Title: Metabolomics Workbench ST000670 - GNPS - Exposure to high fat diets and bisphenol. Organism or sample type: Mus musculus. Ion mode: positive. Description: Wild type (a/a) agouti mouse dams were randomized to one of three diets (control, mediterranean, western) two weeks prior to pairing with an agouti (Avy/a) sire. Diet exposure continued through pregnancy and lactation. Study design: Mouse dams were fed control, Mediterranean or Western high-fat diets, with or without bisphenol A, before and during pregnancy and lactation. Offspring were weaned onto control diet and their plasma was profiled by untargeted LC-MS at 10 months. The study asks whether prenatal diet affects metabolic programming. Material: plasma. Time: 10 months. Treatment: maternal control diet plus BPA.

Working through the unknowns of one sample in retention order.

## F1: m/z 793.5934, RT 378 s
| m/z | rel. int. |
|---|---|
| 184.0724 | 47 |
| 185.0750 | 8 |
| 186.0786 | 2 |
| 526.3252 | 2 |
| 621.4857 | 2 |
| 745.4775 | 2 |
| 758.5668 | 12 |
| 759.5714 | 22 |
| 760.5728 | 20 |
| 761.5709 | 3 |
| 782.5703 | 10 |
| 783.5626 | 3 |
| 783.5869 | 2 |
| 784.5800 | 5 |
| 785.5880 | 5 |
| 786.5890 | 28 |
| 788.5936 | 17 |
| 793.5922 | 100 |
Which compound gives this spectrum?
Ion formula probably C46H83NO7P+. What was isolated is the M+1 isotope of that ion.

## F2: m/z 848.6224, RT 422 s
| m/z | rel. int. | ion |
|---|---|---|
| 184.0726 | 23 | C5H15NO4P+ |
| 789.4847 | 1 |  |
| 836.6144 | 15 |  |
| 845.8973 | 1 |  |
| 848.6169 | 100 | C49H87NO8P+ precursor |
Annotation?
Ion formula probably C49H87NO8P+.

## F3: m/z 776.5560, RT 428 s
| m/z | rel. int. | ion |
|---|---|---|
| 184.0726 | 55 | C5H15NO4P+ |
| 185.0759 | 14 |  |
| 186.0772 | 5 |  |
| 364.2609 | 14 |  |
| 385.2743 | 34 |  |
| 387.2893 | 24 | C25H39O3+ |
| 389.3053 | 41 | C25H41O3+ |
| 390.2777 | 13 |  |
| 392.2929 | 16 |  |
| 508.2798 | 3 |  |
| 512.3093 | 2 |  |
| 611.5386 | 41 | C41H71O3+ |
| 614.6017 | 3 |  |
| 635.5406 | 14 | C43H71O3+ |
| 746.6066 | 22 |  |
| 746.6428 | 3 |  |
| 752.5594 | 100 |  |
| 758.5446 | 4 |  |
Best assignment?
Ion formula C45H79NO7P+; adduct and structure open. Class: Glycerophospholipids. Estimated probability 0.93.

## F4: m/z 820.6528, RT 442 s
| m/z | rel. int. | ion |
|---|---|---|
| 124.9995 | 3 |  |
| 184.0726 | 100 |  |
| 628.5323 | 4 |  |
| 679.5644 | 17 | C38H80O7P+ |
| 752.5278 | 4 |  |
| 762.6002 | 36 | C42H85NO8P+ (C2H6N2 lost) |
| 793.6512 | 5 |  |
| 811.6672 | 60 |  |
Annotation?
Ion formula probably C44H91N3O8P+. This ion alone may not settle the call. Estimated probability 0.63.

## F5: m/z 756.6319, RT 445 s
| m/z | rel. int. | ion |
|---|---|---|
| 236.2365 | 3 |  |
| 264.2685 | 30 | C18H34N+ |
| 282.2788 | 3 |  |
| 546.5594 | 2 |  |
| 558.5604 | 13 | C38H72NO+ |
| 560.5760 | 2 |  |
| 576.5718 | 44 | C38H74NO2+ |
| 594.5820 | 6 | C38H76NO3+ |
| 613.5563 | 4 |  |
| 614.5593 | 6 |  |
| 615.5630 | 47 |  |
| 738.6249 | 100 | C44H84NO7+ (H2O lost) |
| 756.6308 | 28 | C44H86NO8+ precursor |
Which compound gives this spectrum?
Likely formula C44H85NO8 ([M+H]+, ion C44H86NO8+). Class: Sphingolipids. This scan alone may not settle the call. Estimated probability 0.84.

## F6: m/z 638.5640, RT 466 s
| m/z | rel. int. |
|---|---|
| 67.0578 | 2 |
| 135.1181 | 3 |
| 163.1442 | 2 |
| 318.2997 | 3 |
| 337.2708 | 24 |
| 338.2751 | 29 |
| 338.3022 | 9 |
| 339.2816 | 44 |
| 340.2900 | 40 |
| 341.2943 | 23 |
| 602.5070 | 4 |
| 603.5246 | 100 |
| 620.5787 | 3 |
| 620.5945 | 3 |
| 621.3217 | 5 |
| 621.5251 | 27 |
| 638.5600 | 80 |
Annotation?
Ion formula C39H74NO5+; adduct and structure open. Class: Glycerolipids. What was isolated is the M+2 isotope of that ion. Estimated probability 0.94.

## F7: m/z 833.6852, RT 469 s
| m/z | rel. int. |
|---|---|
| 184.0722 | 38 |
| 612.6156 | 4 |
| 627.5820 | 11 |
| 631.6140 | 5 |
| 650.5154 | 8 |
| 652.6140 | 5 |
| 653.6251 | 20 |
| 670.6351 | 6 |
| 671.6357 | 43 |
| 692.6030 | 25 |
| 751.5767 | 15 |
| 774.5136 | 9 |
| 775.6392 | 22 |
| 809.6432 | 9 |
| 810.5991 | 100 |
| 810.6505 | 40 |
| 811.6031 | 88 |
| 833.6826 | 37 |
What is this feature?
Mass differences fit C6H10O5 to 671.6357, C6H12O6 to 653.6251. No formula scored well. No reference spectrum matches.

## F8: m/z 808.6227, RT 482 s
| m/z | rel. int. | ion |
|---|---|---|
| 184.0721 | 50 | C5H15NO4P+ |
| 617.5850 | 48 | C41H77O3+ |
| 625.5139 | 8 |  |
| 667.6014 | 100 | C45H79O3+ |
| 749.5109 | 10 |  |
| 758.5773 | 58 | C46H81NO5P+ (CH6O2 lost) |
What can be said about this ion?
Ion formula probably C47H87NO7P+. This scan alone may not settle the call. Estimated probability 0.74.

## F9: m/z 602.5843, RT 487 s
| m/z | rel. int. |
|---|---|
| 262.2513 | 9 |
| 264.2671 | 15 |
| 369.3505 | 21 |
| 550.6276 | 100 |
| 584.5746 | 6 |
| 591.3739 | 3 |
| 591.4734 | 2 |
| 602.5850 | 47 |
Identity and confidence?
Ion formula probably C40H76NO2+. This scan alone may not settle the call. Some main peaks are unassigned, so the spectrum may be mixed.

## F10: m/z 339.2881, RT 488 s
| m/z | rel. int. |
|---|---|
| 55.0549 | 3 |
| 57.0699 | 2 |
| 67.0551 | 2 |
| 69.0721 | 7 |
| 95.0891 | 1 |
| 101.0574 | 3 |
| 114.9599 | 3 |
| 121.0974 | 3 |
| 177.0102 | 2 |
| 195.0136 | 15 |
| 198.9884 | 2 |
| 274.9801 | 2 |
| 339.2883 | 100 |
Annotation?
Ion formula probably C21H39O3+. This scan alone may not settle the call.

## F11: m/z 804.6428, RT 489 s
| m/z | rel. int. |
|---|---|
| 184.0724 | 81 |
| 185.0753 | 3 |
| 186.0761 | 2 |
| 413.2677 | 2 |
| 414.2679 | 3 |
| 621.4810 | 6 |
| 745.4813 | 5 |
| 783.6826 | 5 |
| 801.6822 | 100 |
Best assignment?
Ion formula probably C45H91NO8P+.

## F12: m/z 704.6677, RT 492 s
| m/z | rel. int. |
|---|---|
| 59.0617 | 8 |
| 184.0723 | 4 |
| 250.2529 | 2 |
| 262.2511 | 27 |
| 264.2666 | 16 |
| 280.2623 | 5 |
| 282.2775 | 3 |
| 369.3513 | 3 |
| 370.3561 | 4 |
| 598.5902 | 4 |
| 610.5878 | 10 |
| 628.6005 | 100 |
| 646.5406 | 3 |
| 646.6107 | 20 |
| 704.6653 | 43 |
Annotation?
Fragments with one fitting formula: 59.0617 C2H7N2+. Formula candidates: C44H86N3O3+ (score 0.10, explains 94%). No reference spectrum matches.

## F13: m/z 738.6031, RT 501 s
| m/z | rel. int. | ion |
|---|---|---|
| 161.1319 | 5 | C12H17+ |
| 175.1459 | 4 |  |
| 299.2693 | 7 |  |
| 317.2851 | 4 | C22H37O+ |
| 335.2308 | 4 |  |
| 339.2870 | 33 | C21H39O3+ |
| 353.2319 | 4 | C20H33O5+ |
| 369.3517 | 100 | C27H45+ |
| 370.3511 | 7 |  |
| 371.3537 | 6 |  |
| 391.3199 | 18 | C25H43O3+ |
| 655.5703 | 26 | C43H75O4+ (C4H5NO lost) |
| 673.5726 | 25 | C43H77O5+ (C4H3N lost) |
| 690.6039 | 50 |  |
| 690.6462 | 8 |  |
| 721.5710 | 6 | C47H77O5+ (NH3 lost) |
| 721.6086 | 5 |  |
| 738.6029 | 62 | C47H80NO5+ precursor |
Identity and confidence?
Ion formula probably C47H80NO5+. Estimated probability 0.86.

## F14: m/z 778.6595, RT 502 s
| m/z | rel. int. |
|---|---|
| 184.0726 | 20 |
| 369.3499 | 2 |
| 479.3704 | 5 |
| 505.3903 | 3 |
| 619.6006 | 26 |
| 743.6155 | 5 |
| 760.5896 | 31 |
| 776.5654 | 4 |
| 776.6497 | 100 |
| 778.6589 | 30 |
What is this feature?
Tentatively the lipid PC O-36:0 (C44H90NO7P, [M+H]+). What was isolated is the M+2 isotope of that ion. Estimated probability 0.50.

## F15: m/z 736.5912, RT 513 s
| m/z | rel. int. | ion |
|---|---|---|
| 88.1121 | 6 |  |
| 147.1146 | 3 |  |
| 161.1318 | 3 |  |
| 175.1457 | 2 |  |
| 243.2094 | 4 |  |
| 259.2393 | 2 |  |
| 287.2717 | 2 |  |
| 301.2153 | 3 |  |
| 319.2262 | 3 |  |
| 369.3510 | 100 | C27H45+ |
| 631.6201 | 5 |  |
| 649.6313 | 3 |  |
| 687.5670 | 7 |  |
| 719.5598 | 2 |  |
| 722.6080 | 38 |  |
| 736.5873 | 22 | C47H78NO5+ precursor |
What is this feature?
Tentatively the lipid CE 20:5;O3 (C47H74O5, [M+NH4]+). Estimated probability 0.69.

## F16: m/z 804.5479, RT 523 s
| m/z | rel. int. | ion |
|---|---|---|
| 184.0723 | 6 |  |
| 185.0759 | 1 |  |
| 355.1886 | 3 |  |
| 369.3504 | 7 |  |
| 370.3539 | 7 |  |
| 413.2651 | 9 |  |
| 414.2684 | 9 |  |
| 618.6285 | 1 |  |
| 621.4825 | 10 |  |
| 646.6101 | 1 | C42H80NO3+ |
| 670.5705 | 1 |  |
| 688.5721 | 2 |  |
| 706.5822 | 1 |  |
| 723.5285 | 21 |  |
| 723.6042 | 3 |  |
| 723.7325 | 3 |  |
| 745.4775 | 11 | C41H71NaO8P+ (C3H9N lost) |
| 804.5489 | 100 | C44H80NNaO8P+ precursor |
Best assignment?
Tentatively the lipid PC 36:4 (C44H80NO8P, [M+Na]+). This ion alone may not settle the call. Estimated probability 0.53.

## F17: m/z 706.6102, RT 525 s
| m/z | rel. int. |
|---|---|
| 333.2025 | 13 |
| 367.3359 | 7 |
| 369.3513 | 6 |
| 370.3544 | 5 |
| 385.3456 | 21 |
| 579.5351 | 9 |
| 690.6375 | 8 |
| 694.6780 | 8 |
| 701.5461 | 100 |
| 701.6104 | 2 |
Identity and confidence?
Ion formula C42H85KNO4+; adduct and structure open. This ion alone may not settle the call. Some main peaks are unassigned, so the spectrum may be mixed.

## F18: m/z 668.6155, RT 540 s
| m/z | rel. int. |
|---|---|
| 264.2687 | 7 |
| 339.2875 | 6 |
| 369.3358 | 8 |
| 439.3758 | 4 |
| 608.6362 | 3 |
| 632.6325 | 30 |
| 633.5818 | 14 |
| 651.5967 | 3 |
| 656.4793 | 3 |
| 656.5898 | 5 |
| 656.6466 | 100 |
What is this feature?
Ion formula C41H82NO5+; adduct and structure open. Some main peaks are unassigned, so the spectrum may be mixed.

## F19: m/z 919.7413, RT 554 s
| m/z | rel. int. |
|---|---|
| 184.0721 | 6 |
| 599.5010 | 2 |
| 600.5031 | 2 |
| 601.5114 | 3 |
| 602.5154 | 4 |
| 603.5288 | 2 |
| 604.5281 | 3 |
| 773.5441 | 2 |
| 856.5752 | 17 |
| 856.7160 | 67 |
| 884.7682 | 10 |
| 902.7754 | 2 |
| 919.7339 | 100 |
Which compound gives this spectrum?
Ion formula probably C57H100NaO7+.

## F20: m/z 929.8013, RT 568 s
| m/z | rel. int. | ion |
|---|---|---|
| 59.0618 | 5 |  |
| 339.2872 | 2 |  |
| 601.5195 | 100 | C39H69O4+ |
| 603.5351 | 40 | C39H71O4+ |
| 615.4967 | 2 |  |
| 619.5344 | 4 |  |
| 627.5419 | 2 |  |
| 865.7690 | 4 |  |
| 871.7333 | 5 |  |
| 883.7750 | 64 |  |
| 888.7703 | 6 |  |
| 901.7889 | 7 |  |
| 918.7242 | 24 |  |
| 918.8102 | 36 |  |
| 929.7919 | 94 | C62H105O5+ precursor |
What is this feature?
Ion formula probably C62H105O5+.

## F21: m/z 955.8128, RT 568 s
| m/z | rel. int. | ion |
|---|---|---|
| 59.0616 | 4 |  |
| 578.5293 | 3 |  |
| 601.5200 | 29 | C39H69O4+ |
| 603.5351 | 12 | C39H71O4+ |
| 865.7646 | 3 |  |
| 883.7698 | 22 | C64H99O+ (H8O4 lost) |
| 888.7710 | 4 |  |
| 901.7849 | 6 | C64H101O2+ (3 H2O lost) |
| 918.7272 | 2 |  |
| 918.7534 | 3 |  |
| 918.8109 | 16 |  |
| 929.6458 | 3 |  |
| 929.6964 | 3 |  |
| 929.7850 | 100 | C62H105O5+ (C2H2 lost) |
| 930.6760 | 2 |  |
| 955.8060 | 83 | C64H107O5+ precursor |
Identity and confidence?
Ion formula probably C64H107O5+.

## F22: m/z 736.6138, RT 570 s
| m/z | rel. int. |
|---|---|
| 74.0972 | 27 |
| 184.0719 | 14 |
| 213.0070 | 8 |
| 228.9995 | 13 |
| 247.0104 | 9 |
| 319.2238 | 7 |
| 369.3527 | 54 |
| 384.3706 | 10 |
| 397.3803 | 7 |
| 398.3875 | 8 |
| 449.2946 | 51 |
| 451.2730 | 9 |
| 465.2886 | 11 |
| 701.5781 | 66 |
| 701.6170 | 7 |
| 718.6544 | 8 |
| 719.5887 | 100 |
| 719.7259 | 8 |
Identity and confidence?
Mass differences fit NH3 to 719.5887, H2O + NH3 to 701.5781. Fragments with one fitting formula: 74.0972 C4H12N+. No formula scored well. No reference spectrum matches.

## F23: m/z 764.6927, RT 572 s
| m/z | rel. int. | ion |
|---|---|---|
| 102.1274 | 21 |  |
| 184.0710 | 3 |  |
| 369.3503 | 3 |  |
| 465.3933 | 2 |  |
| 493.4236 | 7 |  |
| 519.4346 | 3 |  |
| 521.4581 | 2 |  |
| 575.5049 | 2 |  |
| 579.5352 | 12 |  |
| 750.5552 | 10 |  |
| 750.6736 | 96 | C50H88NO3+ (CH2 lost) |
| 764.6862 | 100 | C51H90NO3+ precursor |
Identity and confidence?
Ion formula probably C51H90NO3+. The call may need more than this one scan. Estimated probability 0.57.

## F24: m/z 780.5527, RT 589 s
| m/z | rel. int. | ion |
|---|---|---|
| 146.9801 | 1 |  |
| 184.0715 | 3 |  |
| 271.0471 | 1 |  |
| 289.0561 | 1 |  |
| 367.3344 | 6 |  |
| 481.3080 | 1 |  |
| 492.3422 | 1 |  |
| 493.3426 | 2 |  |
| 509.4393 | 1 |  |
| 575.5055 | 1 |  |
| 579.5474 | 1 |  |
| 595.6306 | 1 |  |
| 597.4857 | 7 |  |
| 721.4764 | 9 | C39H71NaO8P+ (C3H9N lost) |
| 745.6274 | 11 |  |
| 762.6517 | 1 |  |
| 763.6404 | 2 |  |
| 780.5507 | 100 | C42H80NNaO8P+ precursor |
Best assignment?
Ion formula probably C42H80NNaO8P+. Class: Glycerophospholipids. This scan alone may not settle the call. Estimated probability 0.70.

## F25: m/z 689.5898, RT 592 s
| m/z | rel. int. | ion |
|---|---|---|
| 163.1116 | 3 |  |
| 165.0887 | 15 |  |
| 177.0894 | 2 |  |
| 191.1053 | 5 | C12H15O2+ |
| 205.1219 | 3 |  |
| 219.1387 | 4 |  |
| 303.2273 | 2 |  |
| 321.2423 | 4 |  |
| 369.3504 | 17 | C27H45+ |
| 401.3411 | 3 |  |
| 411.3622 | 4 |  |
| 413.2682 | 5 |  |
| 429.2556 | 3 |  |
| 429.3714 | 100 | C29H49O2+ |
| 689.5803 | 58 | C47H77O3+ precursor |
What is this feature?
Likely the lipid CE 20:4;O (C47H76O3, [M+H]+). Estimated probability 0.73.
